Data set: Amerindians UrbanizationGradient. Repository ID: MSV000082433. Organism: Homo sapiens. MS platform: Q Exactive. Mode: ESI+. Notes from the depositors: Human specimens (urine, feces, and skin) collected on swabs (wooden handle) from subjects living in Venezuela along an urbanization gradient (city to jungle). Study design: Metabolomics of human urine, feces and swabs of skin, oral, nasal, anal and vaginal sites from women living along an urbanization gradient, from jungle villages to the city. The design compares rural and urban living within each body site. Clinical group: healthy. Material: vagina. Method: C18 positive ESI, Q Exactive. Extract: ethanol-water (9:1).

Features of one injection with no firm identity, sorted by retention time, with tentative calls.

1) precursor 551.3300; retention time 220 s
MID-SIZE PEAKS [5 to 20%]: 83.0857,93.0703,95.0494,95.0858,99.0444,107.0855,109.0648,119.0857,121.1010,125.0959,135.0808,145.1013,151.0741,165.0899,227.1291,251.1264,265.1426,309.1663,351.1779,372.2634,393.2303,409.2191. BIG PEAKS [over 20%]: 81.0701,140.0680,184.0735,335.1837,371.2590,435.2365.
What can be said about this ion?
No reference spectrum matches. Ranked ion formulas (unconfirmed): C27H48N2NaO8+ 0.17. Fragments with one fitting formula: 145.1013 C11H13+, 135.0808 C9H11O+, 119.0857 C9H11+, 107.0855 C8H11+, 99.0444 C5H7O2+, 95.0858 C7H11+, 95.0494 C6H7O+, 93.0703 C7H9+, 83.0857 C6H11+, 81.0701 C6H9+.

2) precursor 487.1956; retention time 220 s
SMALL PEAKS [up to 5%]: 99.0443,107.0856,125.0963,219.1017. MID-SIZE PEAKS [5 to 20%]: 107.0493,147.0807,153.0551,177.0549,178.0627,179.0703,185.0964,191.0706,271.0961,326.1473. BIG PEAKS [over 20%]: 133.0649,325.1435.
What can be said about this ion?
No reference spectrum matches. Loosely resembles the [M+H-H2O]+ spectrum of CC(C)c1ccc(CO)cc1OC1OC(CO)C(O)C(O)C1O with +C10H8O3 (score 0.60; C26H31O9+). Ranked ion formulas (unconfirmed): C26H31O9+ 0.49. Neutral losses: C6H10O5 to 325.1435. Fragments with one fitting formula: 153.0551 C8H9O3+.

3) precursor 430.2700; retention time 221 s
MID-SIZE PEAKS [5 to 20%]: 85.0650 [C5H9O+],395.2397. BIG PEAKS [over 20%]: 71.0495 [C4H7O+],81.0702 [C6H9+],93.0701 [C7H9+],95.0858 [C7H11+],99.0442 [C5H7O2+],107.0856 [C8H11+],109.0649 [C7H9O+],109.1013 [C8H13+],111.0805 [C7H11O+],121.1013,123.0805,125.0962,127.0754 [C7H11O2+],127.1118 [C8H15O+],133.1013,143.1067 [C8H15O2+],149.0965 [C10H13O+],153.0915 [C9H13O2+],155.1069 [C9H15O2+],163.1121 [C11H15O+],167.1068 [C10H15O2+],209.1175 [C12H17O3+],295.1902 [C17H27O4+],359.2200,377.2304 [C20H31N3O4+•],377.2755.
Which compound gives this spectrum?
Tentative composition C24H36N3O4+. This scan alone may not settle the call.

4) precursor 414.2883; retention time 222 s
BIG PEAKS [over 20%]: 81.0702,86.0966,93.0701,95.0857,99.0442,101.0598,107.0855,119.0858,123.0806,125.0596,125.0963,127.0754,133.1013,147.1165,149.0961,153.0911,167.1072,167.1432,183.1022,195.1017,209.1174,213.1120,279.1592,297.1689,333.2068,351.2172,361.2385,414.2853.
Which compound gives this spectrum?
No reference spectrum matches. Formula: undetermined. Fragments with one fitting formula: 147.1165 C11H15+, 119.0858 C9H11+, 107.0855 C8H11+, 95.0857 C7H11+, 93.0701 C7H9+, 86.0966 C5H12N+, 81.0702 C6H9+. Often a marker: 86.0966 (leucine or isoleucine immonium); isomers are possible.

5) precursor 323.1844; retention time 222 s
MID-SIZE PEAKS [5 to 20%]: 71.0494 [C4H7O+],85.0650 [C5H9O+],93.0701 [C7H9+],95.0494 [C6H7O+],97.0649 [C6H9O+],97.1012 [C7H13+],99.0442 [C5H7O2+],121.1012,125.0961,135.0806 [C9H11O+],137.0965 [C9H13O+],153.0912 [C9H13O2+],161.0962 [C11H13O+],281.1172,287.1642 [C18H23O3+ (loss of 2 H2O)]. BIG PEAKS [over 20%]: 81.0702 [C6H9+],83.0858 [C6H11+],89.0600,95.0857 [C7H11+],107.0858 [C8H11+],109.0650 [C7H9O+],133.0860,137.1326 [C10H17+],151.0968 [C6H15O4+],155.1432 [C10H19O+],259.1695 [C17H23O2+ (loss of CH2O2 + H2O)],305.1743 [C18H25O4+ (loss of H2O)],323.1839 [C18H27O5+ precursor].
What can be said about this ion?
The ion is C18H27O5+. This scan alone may not settle the call.

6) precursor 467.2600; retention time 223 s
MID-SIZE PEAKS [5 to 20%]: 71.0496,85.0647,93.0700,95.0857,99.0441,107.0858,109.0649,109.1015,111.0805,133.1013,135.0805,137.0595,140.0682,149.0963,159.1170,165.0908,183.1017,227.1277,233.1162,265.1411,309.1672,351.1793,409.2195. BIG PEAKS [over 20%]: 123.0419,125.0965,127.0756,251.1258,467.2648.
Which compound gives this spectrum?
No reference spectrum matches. Formula: undetermined. Fragments with one fitting formula: 159.1170 C12H15+, 109.1015 C8H13+, 107.0858 C8H11+, 95.0857 C7H11+, 93.0700 C7H9+, 71.0496 C4H7O+.

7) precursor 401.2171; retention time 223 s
SMALL PEAKS [up to 5%]: 69.0338 [C4H5O+],143.1069 [C8H15O2+]. MID-SIZE PEAKS [5 to 20%]: 67.0547 [C5H7+],69.0703 [C5H9+],79.0546 [C6H7+],81.0702 [C6H9+],93.0702 [C7H9+],95.0856 [C7H11+],107.0857 [C8H11+],129.0911 [C7H13O2+],135.0804 [C9H11O+],139.0755 [C8H11O2+],153.0913 [C9H13O2+],157.0863 [C8H13O3+],171.1022 [C9H15O3+],383.2068 [C20H31O7+ (loss of H2O)]. BIG PEAKS [over 20%]: 55.0548 [C4H7+],83.0858 [C6H11+],97.1014 [C7H13+],111.0806 [C7H11O+],125.0963,175.0968 [C8H15O4+],189.1124 [C9H17O4+],213.1124 [C11H17O4+],227.1281 [C12H19O4+],401.2186 [C20H33O8+ precursor].
Which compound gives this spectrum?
Tentative composition C20H33O8+.

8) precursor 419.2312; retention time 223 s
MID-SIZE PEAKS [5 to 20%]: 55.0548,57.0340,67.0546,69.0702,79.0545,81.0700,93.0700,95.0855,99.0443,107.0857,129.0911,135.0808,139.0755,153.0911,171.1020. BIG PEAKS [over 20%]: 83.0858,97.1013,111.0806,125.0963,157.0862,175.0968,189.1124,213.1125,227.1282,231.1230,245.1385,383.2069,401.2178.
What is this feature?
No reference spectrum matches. Ranked ion formulas (unconfirmed): C21H31N4O5+ 0.09. Fragments with one fitting formula: 135.0808 C9H11O+, 107.0857 C8H11+, 97.1013 C7H13+, 95.0855 C7H11+, 93.0700 C7H9+, 83.0858 C6H11+, 81.0700 C6H9+, 79.0545 C6H7+, 69.0702 C5H9+, 67.0546 C5H7+, 57.0340 C3H5O+, 55.0548 C4H7+.
